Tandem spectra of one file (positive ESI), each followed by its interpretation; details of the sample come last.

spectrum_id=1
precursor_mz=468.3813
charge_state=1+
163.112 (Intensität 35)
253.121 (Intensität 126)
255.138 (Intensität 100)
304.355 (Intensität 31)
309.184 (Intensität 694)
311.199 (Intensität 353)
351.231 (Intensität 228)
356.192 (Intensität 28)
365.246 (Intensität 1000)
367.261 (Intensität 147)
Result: Formula candidates: C31H50NO2+ (32% of fragment height). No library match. RT 43.2 min.

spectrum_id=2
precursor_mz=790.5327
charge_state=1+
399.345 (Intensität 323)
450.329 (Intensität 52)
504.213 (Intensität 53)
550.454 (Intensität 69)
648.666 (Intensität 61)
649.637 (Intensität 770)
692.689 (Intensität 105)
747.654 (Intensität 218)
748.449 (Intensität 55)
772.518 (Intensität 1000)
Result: Ion formula probably C45H77NO8P+. This scan alone may not settle the call. RT 46.7 min.

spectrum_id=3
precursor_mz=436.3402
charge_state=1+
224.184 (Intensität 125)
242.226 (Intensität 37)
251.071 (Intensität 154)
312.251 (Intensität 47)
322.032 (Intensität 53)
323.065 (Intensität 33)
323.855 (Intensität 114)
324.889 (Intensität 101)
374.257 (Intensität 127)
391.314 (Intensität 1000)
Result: Ion formula probably C26H46NO4+. Some main peaks are unassigned, so the spectrum may be mixed. RT 46.9 min.

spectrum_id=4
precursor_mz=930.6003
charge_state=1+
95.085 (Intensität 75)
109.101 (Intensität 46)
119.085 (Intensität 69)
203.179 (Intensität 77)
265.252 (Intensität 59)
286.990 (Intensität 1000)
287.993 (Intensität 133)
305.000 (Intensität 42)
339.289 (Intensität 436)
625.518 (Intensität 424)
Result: Tentatively the lipid PI 40:5 (C49H85O13P, [M+NH4]+). RT 45.2 min.
Peak assignments: 339.289 = C21H39O3+; 265.252 = C18H33O+; 203.179 = C15H23+; 119.085 = C9H11+; 109.101 = C8H13+; 95.085 = C7H11+

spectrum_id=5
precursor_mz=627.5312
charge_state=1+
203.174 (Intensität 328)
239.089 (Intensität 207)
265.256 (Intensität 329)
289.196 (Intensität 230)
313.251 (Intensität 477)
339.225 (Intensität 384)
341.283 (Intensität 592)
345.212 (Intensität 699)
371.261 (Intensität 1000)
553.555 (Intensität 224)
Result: Ion formula probably C41H71O4+. RT 48.6 min.

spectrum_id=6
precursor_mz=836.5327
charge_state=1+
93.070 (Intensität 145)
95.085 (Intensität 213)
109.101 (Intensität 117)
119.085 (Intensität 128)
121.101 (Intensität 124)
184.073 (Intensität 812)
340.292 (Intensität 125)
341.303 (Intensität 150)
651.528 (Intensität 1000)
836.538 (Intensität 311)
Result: Fragments with one fitting formula: 121.101 C9H13+, 119.085 C9H11+, 109.101 C8H13+, 95.085 C7H11+, 93.070 C7H9+. No formula scored well. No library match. RT 46.6 min.

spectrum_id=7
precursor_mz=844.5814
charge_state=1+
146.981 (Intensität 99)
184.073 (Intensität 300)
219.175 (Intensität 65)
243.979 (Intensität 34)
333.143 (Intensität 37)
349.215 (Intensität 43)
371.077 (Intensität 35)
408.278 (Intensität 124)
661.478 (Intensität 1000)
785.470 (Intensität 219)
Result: Ion formula probably C49H83NO8P+. RT 43.8 min.
Peak assignments: 408.278 = C24H41O3P+•; 349.215 = C24H29O2+; 184.073 = C5H15NO4P+

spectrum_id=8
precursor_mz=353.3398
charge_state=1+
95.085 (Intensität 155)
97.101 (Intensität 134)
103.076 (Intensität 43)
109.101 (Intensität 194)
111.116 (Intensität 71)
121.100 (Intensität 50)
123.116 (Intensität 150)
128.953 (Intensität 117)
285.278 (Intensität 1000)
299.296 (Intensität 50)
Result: Ion C23H45O2+, likely [M+H]+ of C23H44O2; structure open. RT 42.8 min.
Peak assignments: 285.278 = C18H37O2+; 123.116 = C9H15+; 121.100 = C9H13+; 111.116 = C8H15+; 109.101 = C8H13+; 97.101 = C7H13+; 95.085 = C7H11+

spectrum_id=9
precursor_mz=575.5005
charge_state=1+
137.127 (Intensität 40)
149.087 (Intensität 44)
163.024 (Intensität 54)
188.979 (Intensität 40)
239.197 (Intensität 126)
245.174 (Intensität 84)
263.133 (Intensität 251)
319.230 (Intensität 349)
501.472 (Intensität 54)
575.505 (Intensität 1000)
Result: Composition C37H67O4+; not identified further. This scan alone may not settle the call. RT 44.7 min.

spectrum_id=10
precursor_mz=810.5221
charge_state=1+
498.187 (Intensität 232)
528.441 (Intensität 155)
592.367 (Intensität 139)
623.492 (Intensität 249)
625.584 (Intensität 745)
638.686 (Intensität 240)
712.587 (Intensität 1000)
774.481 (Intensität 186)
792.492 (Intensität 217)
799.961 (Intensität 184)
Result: Composition C44H77NO10P+; not identified further. This scan alone may not settle the call. RT 46.3 min.

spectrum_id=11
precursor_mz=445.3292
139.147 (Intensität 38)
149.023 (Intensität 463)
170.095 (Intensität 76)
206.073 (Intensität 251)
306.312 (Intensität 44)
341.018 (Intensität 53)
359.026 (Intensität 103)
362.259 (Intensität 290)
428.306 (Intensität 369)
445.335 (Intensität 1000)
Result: Likely siloxane background ion. This scan alone may not settle the call. RT 42.4 min.

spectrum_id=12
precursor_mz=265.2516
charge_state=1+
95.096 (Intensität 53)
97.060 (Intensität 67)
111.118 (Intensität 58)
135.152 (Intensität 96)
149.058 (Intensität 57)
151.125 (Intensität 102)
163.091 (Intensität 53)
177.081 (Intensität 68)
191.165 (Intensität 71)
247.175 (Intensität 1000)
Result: Ion formula probably C18H33O+. This ion alone may not settle the call. Some main peaks are unassigned, so the spectrum may be mixed. RT 42.1 min.

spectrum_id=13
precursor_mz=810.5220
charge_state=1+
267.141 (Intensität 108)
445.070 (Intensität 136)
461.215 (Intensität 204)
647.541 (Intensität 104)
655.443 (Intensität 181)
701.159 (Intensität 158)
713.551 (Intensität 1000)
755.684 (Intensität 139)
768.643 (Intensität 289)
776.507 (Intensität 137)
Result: Ion formula probably C42H78NNaO10P+. RT 48.2 min.

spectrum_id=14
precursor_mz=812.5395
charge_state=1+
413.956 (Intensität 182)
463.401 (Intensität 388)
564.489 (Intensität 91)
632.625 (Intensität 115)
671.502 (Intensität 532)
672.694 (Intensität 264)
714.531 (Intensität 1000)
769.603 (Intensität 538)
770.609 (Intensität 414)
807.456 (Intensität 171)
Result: Ion formula probably C44H79NO10P+. RT 45.0 min.
Peak assignments: 714.531 = C43H72NO7+; 463.401 = C29H53NO3+•

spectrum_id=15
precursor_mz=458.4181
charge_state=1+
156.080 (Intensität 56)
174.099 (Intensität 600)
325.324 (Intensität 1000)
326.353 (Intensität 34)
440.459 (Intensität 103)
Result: Composition C27H56NO4+; not identified further. This scan alone may not settle the call. Some main peaks are unassigned, so the spectrum may be mixed. RT 43.2 min.

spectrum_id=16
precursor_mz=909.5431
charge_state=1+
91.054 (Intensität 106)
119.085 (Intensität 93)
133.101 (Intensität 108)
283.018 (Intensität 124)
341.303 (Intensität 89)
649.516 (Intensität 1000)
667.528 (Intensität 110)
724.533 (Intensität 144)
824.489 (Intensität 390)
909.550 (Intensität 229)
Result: Probably PI 40:7, C49H81O13P, as [M+H]+. RT 42.4 min.
Peak assignments: 909.550 = C49H82O13P+ precursor; 341.303 = C21H41O3+; 133.101 = C10H13+; 119.085 = C9H11+; 91.054 = C7H7+

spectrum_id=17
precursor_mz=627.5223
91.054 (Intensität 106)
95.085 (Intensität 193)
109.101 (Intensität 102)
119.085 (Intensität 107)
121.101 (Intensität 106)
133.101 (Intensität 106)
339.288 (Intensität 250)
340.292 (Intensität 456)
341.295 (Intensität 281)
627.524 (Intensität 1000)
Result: Fragments with one fitting formula: 133.101 C10H13+, 121.101 C9H13+, 119.085 C9H11+, 109.101 C8H13+, 95.085 C7H11+, 91.054 C7H7+. Possible markers: 91.054 (benzyl or tropylium). No formula scored well. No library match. RT 45.2 min.

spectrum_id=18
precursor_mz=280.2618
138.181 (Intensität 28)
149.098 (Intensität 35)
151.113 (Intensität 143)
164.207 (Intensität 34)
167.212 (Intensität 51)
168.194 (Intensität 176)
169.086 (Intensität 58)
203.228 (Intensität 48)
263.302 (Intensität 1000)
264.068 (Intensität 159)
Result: Ion formula probably C18H34NO+. Some main peaks are unassigned, so the spectrum may be mixed. RT 44.2 min.

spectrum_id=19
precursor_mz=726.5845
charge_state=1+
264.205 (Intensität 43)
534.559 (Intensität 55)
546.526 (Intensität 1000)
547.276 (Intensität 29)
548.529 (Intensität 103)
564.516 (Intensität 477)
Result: Composition C42H80NO8+; not identified further. This scan alone may not settle the call. RT 47.1 min.

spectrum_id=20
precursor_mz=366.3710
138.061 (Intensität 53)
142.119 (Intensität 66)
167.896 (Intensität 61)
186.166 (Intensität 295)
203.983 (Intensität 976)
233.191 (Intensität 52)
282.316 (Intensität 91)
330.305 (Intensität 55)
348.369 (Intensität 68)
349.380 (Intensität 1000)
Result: Composition C24H48NO+; not identified further. This scan alone may not settle the call. Some main peaks are unassigned, so the spectrum may be mixed. RT 46.0 min.

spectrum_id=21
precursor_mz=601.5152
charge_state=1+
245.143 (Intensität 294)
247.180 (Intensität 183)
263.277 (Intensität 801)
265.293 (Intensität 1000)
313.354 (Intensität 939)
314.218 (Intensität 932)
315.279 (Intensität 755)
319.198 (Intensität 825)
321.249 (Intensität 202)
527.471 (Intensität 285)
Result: Ion formula probably C39H69O4+. This scan alone may not settle the call. Some main peaks are unassigned, so the spectrum may be mixed. RT 46.0 min.

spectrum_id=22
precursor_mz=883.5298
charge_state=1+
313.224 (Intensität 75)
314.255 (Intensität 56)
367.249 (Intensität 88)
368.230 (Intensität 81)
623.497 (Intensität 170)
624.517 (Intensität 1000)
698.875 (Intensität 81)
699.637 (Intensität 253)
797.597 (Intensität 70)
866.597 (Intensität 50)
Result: Ion formula probably C47H80O13P+. This scan alone may not settle the call. RT 42.9 min.

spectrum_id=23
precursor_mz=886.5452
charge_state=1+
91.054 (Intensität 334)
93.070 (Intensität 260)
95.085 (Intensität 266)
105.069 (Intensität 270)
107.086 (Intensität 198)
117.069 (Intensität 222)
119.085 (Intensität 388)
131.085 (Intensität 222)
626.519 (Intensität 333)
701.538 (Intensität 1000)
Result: Ion formula probably C47H82O13P+. What was isolated is the M+1 isotope of that ion. RT 45.1 min.

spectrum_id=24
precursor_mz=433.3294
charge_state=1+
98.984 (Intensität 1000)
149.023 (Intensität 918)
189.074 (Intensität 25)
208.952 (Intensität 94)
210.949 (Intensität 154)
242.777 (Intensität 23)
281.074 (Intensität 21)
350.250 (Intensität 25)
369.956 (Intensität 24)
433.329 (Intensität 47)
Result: Ion formula probably C27H45O4+. Some main peaks are unassigned, so the spectrum may be mixed. RT 42.6 min.

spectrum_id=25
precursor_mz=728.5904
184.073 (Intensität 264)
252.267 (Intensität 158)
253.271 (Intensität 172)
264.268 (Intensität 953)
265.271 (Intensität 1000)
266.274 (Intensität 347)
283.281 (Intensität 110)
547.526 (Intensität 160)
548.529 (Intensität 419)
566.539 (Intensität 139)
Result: Neutral losses: C6H10O5 to 566.539, C6H12O6 to 548.529. No formula scored well. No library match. RT 47.3 min.

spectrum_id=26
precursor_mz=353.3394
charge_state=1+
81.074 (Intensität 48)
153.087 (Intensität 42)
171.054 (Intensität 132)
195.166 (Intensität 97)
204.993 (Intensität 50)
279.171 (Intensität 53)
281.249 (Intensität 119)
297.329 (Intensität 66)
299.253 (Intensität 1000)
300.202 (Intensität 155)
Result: Ion formula probably C23H45O2+. This scan alone may not settle the call. Some main peaks are unassigned, so the spectrum may be mixed. RT 44.6 min.

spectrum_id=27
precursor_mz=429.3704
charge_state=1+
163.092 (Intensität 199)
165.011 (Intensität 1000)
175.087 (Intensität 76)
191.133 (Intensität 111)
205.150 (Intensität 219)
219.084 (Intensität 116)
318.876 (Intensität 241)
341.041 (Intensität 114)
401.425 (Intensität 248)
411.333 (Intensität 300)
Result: Composition C29H49O2+; not identified further. This scan alone may not settle the call. Some main peaks are unassigned, so the spectrum may be mixed. RT 45.8 min.

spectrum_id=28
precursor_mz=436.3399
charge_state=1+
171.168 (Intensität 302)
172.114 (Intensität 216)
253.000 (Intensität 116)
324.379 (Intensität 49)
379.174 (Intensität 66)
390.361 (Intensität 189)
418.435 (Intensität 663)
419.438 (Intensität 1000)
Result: Ion formula probably C26H46NO4+. RT 45.9 min.

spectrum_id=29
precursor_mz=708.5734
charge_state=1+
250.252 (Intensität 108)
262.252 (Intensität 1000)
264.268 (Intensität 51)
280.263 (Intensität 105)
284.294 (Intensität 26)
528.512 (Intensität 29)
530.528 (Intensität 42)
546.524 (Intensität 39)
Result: Probably HexCer 36:2;O2, C42H79NO8, as [M+H-H2O]+. RT 43.8 min.
Peak assignments: 530.528 = C36H68NO+; 280.263 = C18H34NO+; 264.268 = C18H34N+; 262.252 = C18H32N+; 250.252 = C17H32N+

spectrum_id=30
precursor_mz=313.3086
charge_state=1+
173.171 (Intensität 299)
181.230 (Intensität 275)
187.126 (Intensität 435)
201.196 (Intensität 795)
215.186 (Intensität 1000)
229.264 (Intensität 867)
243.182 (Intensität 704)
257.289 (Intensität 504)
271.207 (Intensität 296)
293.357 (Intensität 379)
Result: Ion formula probably C20H41O2+. Some main peaks are unassigned, so the spectrum may be mixed. RT 48.6 min.

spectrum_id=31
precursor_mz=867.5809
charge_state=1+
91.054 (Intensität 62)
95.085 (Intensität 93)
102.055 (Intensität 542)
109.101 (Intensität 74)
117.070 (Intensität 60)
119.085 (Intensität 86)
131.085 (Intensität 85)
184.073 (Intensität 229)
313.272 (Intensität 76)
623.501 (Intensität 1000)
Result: Probably PS 41:6, C47H80NO10P, as [M+NH4]+. RT 46.2 min.
Peak assignments: 313.272 = C19H37O3+; 184.073 = C5H15NO4P+; 131.085 = C10H11+; 119.085 = C9H11+; 117.070 = C9H9+; 109.101 = C8H13+; 102.055 = C4H8NO2+; 95.085 = C7H11+; 91.054 = C7H7+

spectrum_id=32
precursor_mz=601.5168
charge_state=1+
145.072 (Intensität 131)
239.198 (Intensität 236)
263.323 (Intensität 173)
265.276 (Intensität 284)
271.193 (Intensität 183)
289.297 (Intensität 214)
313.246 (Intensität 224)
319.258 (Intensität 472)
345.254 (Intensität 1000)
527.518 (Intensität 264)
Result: Ion formula probably C39H69O4+. This scan alone may not settle the call. RT 47.1 min.

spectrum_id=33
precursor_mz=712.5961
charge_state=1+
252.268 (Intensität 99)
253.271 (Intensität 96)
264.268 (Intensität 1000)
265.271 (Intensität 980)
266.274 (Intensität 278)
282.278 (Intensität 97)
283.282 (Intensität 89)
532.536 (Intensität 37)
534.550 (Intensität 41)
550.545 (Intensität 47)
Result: Ion formula probably C42H80NO7+. What was isolated is the M+2 isotope of that ion. RT 48.5 min.

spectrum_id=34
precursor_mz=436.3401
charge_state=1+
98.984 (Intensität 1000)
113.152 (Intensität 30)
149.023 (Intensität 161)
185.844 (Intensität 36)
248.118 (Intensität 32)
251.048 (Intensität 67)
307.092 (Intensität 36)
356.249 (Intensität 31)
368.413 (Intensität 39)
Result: Ion formula probably C26H46NO4+. Some main peaks are unassigned, so the spectrum may be mixed. RT 47.9 min.

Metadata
Organism or sample type: Mus musculus
Instrument: LTQ Orbitrap Velos
Time: 6 days
Strain: C57BL/6J
Material: brain cortex
Treatment: wild-type West Nile virus
Extract: MPLEx chloroform/methanol, lipid phase
Method: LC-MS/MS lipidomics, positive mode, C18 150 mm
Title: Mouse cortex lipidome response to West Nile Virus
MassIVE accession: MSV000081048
